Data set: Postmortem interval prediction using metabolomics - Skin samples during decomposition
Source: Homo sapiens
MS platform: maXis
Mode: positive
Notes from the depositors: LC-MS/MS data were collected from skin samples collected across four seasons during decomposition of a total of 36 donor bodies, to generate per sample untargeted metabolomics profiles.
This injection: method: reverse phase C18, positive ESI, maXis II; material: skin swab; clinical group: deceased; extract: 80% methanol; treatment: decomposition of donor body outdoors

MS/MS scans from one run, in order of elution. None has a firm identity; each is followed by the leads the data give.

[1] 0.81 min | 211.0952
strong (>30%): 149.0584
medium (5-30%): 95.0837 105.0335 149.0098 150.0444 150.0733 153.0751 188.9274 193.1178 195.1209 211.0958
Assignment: Likely 2-(2-Hydroxyethoxy)ethyl benzoate, O=C(OCCOCCO)c1ccccc1 (C11H14O4, [M+H]+). A better scan would help confirm this.
Possible structures for C11H14O4 [M+H]+ (probability): 2-(2-Hydroxyethoxy)ethyl benzoate, O=C(OCCOCCO)c1ccccc1: 77%; other: 23%
Annotated peaks: 211.0958: C11H15O4+ (precursor); 149.0584: C9H9O2+ (piece *CCOC(=O)c1ccccc1); 105.0335: C7H5O+ benzoyl

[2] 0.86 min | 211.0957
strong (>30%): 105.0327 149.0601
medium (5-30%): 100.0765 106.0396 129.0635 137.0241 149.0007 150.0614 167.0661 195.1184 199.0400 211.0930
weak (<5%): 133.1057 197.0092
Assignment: Likely 2-(2-Hydroxyethoxy)ethyl benzoate, O=C(OCCOCCO)c1ccccc1 (C11H14O4, [M+H]+). Class: Benzene and substituted derivatives. A better scan would help confirm this.
Possible structures for C11H14O4 [M+H]+ (probability): 2-(2-Hydroxyethoxy)ethyl benzoate, O=C(OCCOCCO)c1ccccc1: 77%; other: 23%
Annotated peaks: 149.0601: C9H9O2+ (piece *CCOC(=O)c1ccccc1); 137.0241: C7H5O3+ loss of C4H10O; 105.0327: C7H5O+ benzoyl

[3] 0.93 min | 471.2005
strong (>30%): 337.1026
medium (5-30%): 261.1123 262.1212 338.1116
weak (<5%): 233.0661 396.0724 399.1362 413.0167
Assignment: C24H32NaO8+; most likely C24H32O8 as [M+Na]+. No structure assigned. A better scan would help confirm this.
Annotated peaks: 337.1026: C18H18NaO5+; 233.0661: C9H13O7+

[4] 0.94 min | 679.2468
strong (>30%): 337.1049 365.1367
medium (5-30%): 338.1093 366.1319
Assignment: Tentative formulas, best first: C33H40N2NaO12+ (91% of fragment height). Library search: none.

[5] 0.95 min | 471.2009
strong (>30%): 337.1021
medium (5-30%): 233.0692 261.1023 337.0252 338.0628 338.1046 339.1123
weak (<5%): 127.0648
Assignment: C24H32NaO8+; most likely C24H32O8 as [M+Na]+. No structure assigned. A better scan would help confirm this.
Annotated peaks: 337.1021: C18H18NaO5+

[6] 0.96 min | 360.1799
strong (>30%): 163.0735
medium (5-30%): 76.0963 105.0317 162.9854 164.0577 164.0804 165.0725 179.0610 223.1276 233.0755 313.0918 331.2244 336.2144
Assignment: Ion formula C20H26NO5+; adduct and structure open. A better scan would help confirm this. Much of the strong signal is not assigned to this ion.

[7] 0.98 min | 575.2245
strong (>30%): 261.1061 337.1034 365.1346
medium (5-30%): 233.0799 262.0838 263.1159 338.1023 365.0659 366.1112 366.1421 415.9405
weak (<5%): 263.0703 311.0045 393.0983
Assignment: C31H36NaO9+; most likely C31H36O9 as [M+Na]+. No structure assigned.
Annotated peaks: 337.1034: C18H18NaO5+

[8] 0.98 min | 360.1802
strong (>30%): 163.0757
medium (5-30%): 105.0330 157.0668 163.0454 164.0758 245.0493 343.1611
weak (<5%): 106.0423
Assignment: Likely Di(propylene glycol) dibenzoate, CC(COCC(C)OC(=O)c1ccccc1)OC(=O)c1ccccc1 or a close isomer (C20H22O5, [M+NH4]+). A better scan would help confirm this.
Possible structures for C20H22O5 [M+NH4]+ (probability): Di(propylene glycol) dibenzoate, CC(COCC(C)OC(=O)c1ccccc1)OC(=O)c1ccccc1: 46%; 2-(2-benzoyloxypropoxy)propyl benzoate, CC(COC(=O)c1ccccc1)OCC(C)OC(=O)c1ccccc1: 19%; 2-(1-benzoyloxypropan-2-yloxy)propyl benzoate, CC(COC(=O)c1ccccc1)OC(C)COC(=O)c1ccccc1: 9%; 3-(3-benzoyloxypropoxy)propyl benzoate, O=C(OCCCOCCCOC(=O)c1ccccc1)c1ccccc1: 8%; other: 18%
Annotated peaks: 163.0757: C10H11O2+; 105.0330: C7H5O+

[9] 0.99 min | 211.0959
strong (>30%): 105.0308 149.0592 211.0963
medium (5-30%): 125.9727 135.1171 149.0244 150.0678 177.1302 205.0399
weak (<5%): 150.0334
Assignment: Likely 2-(2-Hydroxyethoxy)ethyl benzoate, O=C(OCCOCCO)c1ccccc1 (C11H14O4, [M+H]+).
Possible structures for C11H14O4 [M+H]+ (probability): 2-(2-Hydroxyethoxy)ethyl benzoate, O=C(OCCOCCO)c1ccccc1: 74%; other: 26%
Annotated peaks: 211.0963: C11H15O4+ (precursor); 149.0592: C9H9O2+ (piece *CCOC(=O)c1ccccc1); 149.0244: C8H5O3+ loss of C3H10O

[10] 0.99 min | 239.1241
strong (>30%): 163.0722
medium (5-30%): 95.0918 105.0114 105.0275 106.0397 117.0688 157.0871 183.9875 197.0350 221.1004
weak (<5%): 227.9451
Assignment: Best ion formula, uncertain: C11H20NaO4+. A better scan would help confirm this.
Annotated peaks: 163.0722: C8H12NaO2+ loss of C3H8O2; 157.0871: C8H13O3+ loss of C3H7NaO

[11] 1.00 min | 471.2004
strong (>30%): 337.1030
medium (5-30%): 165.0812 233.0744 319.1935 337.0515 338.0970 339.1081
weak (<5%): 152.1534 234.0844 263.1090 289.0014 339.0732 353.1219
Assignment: C24H32NaO8+; most likely C24H32O8 as [M+Na]+. No structure assigned. A better scan would help confirm this.
Annotated peaks: 337.1030: C18H18NaO5+; 319.1935: C19H27O4+; 263.1090: C9H20NaO7+

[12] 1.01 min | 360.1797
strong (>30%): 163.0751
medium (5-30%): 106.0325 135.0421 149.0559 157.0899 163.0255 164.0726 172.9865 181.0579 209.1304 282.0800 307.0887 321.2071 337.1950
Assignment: Tentatively Di(propylene glycol) dibenzoate, CC(COCC(C)OC(=O)c1ccccc1)OC(=O)c1ccccc1 or a related isomer (C20H22O5, [M+NH4]+). A better scan would help confirm this.
Possible structures for C20H22O5 [M+NH4]+ (probability): Di(propylene glycol) dibenzoate, CC(COCC(C)OC(=O)c1ccccc1)OC(=O)c1ccccc1: 26%; 2-(2-benzoyloxypropoxy)propyl benzoate, CC(COC(=O)c1ccccc1)OCC(C)OC(=O)c1ccccc1: 9%; 2-(1-benzoyloxypropan-2-yloxy)propyl benzoate, CC(COC(=O)c1ccccc1)OC(C)COC(=O)c1ccccc1: 8%; 3-(3-benzoyloxypropoxy)propyl benzoate, O=C(OCCCOCCCOC(=O)c1ccccc1)c1ccccc1: 6%; other: 51%
Annotated peaks: 209.1304: C16H17+; 163.0751: C10H11O2+

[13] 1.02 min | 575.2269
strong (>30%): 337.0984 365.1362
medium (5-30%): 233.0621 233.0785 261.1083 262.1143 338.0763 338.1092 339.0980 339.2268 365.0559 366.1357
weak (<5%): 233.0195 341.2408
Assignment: C31H36NaO9+; most likely C31H36O9 as [M+Na]+. No structure assigned.
Annotated peaks: 339.0980: C21H16NaO3+; 261.1083: C13H18NaO4+

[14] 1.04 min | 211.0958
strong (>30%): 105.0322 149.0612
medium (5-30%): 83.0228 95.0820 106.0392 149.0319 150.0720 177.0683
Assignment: [M+H]+ of C11H14O4; best candidate, uncertain: 2-(2-Hydroxyethoxy)ethyl benzoate, O=C(OCCOCCO)c1ccccc1. A better scan would help confirm this.
Possible structures for C11H14O4 [M+H]+ (probability): 2-(2-Hydroxyethoxy)ethyl benzoate, O=C(OCCOCCO)c1ccccc1: 52%; 2-(1-hydroxyethoxy)ethyl benzoate, CC(O)OCCOC(=O)c1ccccc1: 3%; other: 45%
Annotated peaks: 149.0612: C9H9O2+ loss of C2H6O2; 105.0322: C7H5O+

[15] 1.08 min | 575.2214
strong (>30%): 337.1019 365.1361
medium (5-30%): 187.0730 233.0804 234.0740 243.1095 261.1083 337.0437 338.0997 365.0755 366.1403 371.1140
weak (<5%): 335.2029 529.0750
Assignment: C31H36NaO9+; most likely C31H36O9 as [M+Na]+. No structure assigned.
Annotated peaks: 337.1019: C18H18NaO5+; 261.1083: C13H18NaO4+; 243.1095: C8H19O8+; 187.0730: C10H12NaO2+

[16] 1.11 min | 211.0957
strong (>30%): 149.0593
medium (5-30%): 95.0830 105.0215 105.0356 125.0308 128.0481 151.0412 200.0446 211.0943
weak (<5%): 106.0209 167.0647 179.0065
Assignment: Likely 2-(2-Hydroxyethoxy)ethyl benzoate, O=C(OCCOCCO)c1ccccc1 (C11H14O4, [M+H]+). A better scan would help confirm this.
Possible structures for C11H14O4 [M+H]+ (probability): 2-(2-Hydroxyethoxy)ethyl benzoate, O=C(OCCOCCO)c1ccccc1: 71%; other: 29%
Annotated peaks: 211.0943: C11H15O4+ (precursor); 149.0593: C9H9O2+ (piece *CCOC(=O)c1ccccc1)

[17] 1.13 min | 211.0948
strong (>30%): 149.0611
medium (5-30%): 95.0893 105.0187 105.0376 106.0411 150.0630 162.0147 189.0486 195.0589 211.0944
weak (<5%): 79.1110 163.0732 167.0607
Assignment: Likely 2-(2-Hydroxyethoxy)ethyl benzoate, O=C(OCCOCCO)c1ccccc1 (C11H14O4, [M+H]+). A better scan would help confirm this.
Possible structures for C11H14O4 [M+H]+ (probability): 2-(2-Hydroxyethoxy)ethyl benzoate, O=C(OCCOCCO)c1ccccc1: 76%; other: 24%
Annotated peaks: 211.0944: C11H15O4+ (precursor); 149.0611: C9H9O2+ (piece *CCOC(=O)c1ccccc1); 105.0187: C3H5O4+

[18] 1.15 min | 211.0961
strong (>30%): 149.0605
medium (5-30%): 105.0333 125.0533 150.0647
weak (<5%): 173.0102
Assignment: Likely 2-(2-Hydroxyethoxy)ethyl benzoate, O=C(OCCOCCO)c1ccccc1 (C11H14O4, [M+H]+).
Possible structures for C11H14O4 [M+H]+ (probability): 2-(2-Hydroxyethoxy)ethyl benzoate, O=C(OCCOCCO)c1ccccc1: 74%; other: 26%
Annotated peaks: 149.0605: C9H9O2+ (piece *CCOC(=O)c1ccccc1); 105.0333: C7H5O+ benzoyl

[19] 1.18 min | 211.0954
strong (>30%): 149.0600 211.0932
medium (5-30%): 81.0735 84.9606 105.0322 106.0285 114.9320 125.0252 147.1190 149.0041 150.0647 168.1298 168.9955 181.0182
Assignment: Ion formula C11H15O4+; adduct and structure open. A better scan would help confirm this.

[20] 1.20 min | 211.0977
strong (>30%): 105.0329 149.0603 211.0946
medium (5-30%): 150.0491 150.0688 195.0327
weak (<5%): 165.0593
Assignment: Likely 2-(2-Hydroxyethoxy)ethyl benzoate, O=C(OCCOCCO)c1ccccc1 (C11H14O4, [M+H]+).
Possible structures for C11H14O4 [M+H]+ (probability): 2-(2-Hydroxyethoxy)ethyl benzoate, O=C(OCCOCCO)c1ccccc1: 80%; other: 20%
Annotated peaks: 211.0946: C11H15O4+ (precursor); 149.0603: C9H9O2+ (piece *CCOC(=O)c1ccccc1); 105.0329: C7H5O+ benzoyl

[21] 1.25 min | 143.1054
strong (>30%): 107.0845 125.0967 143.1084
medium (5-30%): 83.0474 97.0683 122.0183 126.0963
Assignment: C8H15O2+; most likely C8H14O2 as [M+H]+. No structure assigned. A better scan would help confirm this.
Possible structures for C8H14O2 [M+H]+ (probability): gamma-Octanolactone, CCCCC1CCC(=O)O1: 8%; 3,6-Octanedione, CCC(=O)CCC(=O)CC: 3%; 6-methylheptane-2,5-dione, CC(=O)CCC(=O)C(C)C: 3%; 3-methylheptane-2,6-dione, CC(=O)CCC(C)C(C)=O: 3%; 2,5-Octanedione, CCCC(=O)CCC(C)=O: 3%; other: 80%
Annotated peaks: 143.1084: C8H15O2+ (precursor); 125.0967: C8H13O+ loss of H2O; 107.0845: C8H11+ loss of 2 H2O; 83.0474: C5H7O+ loss of C3H8O

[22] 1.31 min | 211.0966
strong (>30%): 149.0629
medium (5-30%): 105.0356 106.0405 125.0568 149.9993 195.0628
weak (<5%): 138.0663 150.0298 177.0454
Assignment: Ion formula C11H15O4+; adduct and structure open. A better scan would help confirm this. Much of the strong signal is not assigned to this ion.

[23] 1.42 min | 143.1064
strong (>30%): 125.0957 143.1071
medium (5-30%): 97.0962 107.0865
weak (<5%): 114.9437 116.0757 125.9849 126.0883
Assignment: C8H15O2+; most likely C8H14O2 as [M+H]+. No structure assigned. A better scan would help confirm this.
Possible structures for C8H14O2 [M+H]+ (probability): gamma-Octanolactone, CCCCC1CCC(=O)O1: 21%; CCCC1CCCC(=O)O1: 6%; other: 73%
Annotated peaks: 143.1071: C8H15O2+ (precursor); 125.0957: C8H13O+ loss of H2O; 107.0865: C8H11+ loss of 2 H2O

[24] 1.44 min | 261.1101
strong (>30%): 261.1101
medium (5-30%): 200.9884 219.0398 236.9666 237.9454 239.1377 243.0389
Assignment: Ion formula C13H18NaO4+; adduct and structure open. This ion alone may not settle the call.

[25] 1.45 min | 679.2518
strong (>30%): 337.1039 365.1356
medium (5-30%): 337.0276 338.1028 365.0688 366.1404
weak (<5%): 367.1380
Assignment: Tentative formulas, best first: C40H39O10+ (86% of fragment height). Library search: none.

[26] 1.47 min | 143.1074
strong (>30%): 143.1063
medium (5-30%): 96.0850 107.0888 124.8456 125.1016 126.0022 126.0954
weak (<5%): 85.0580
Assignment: C8H15O2+; most likely C8H14O2 as [M+H]+. No structure assigned.

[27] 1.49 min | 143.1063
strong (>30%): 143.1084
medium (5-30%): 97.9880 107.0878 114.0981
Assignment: Best ion formula, uncertain: C8H15O2+.

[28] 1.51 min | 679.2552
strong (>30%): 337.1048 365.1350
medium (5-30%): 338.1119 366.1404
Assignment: Tentative formulas, best first: C33H43O15+ (93% of fragment height). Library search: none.

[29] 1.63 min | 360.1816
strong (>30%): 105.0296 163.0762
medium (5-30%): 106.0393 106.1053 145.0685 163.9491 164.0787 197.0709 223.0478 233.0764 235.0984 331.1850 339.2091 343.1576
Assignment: Tentatively Di(propylene glycol) dibenzoate, CC(COCC(C)OC(=O)c1ccccc1)OC(=O)c1ccccc1 or a related isomer (C20H22O5, [M+NH4]+).
Possible structures for C20H22O5 [M+NH4]+ (probability): Di(propylene glycol) dibenzoate, CC(COCC(C)OC(=O)c1ccccc1)OC(=O)c1ccccc1: 19%; 3-(3-benzoyloxypropoxy)propyl benzoate, O=C(OCCCOCCCOC(=O)c1ccccc1)c1ccccc1: 8%; 2-(2-benzoyloxypropoxy)propyl benzoate, CC(COC(=O)c1ccccc1)OCC(C)OC(=O)c1ccccc1: 4%; 2-(1-benzoyloxypropan-2-yloxy)propyl benzoate, CC(COC(=O)c1ccccc1)OC(C)COC(=O)c1ccccc1: 3%; other: 66%
Annotated peaks: 343.1576: C20H23O5+ loss of NH3; 235.0984: C13H15O4+; 163.0762: C10H11O2+
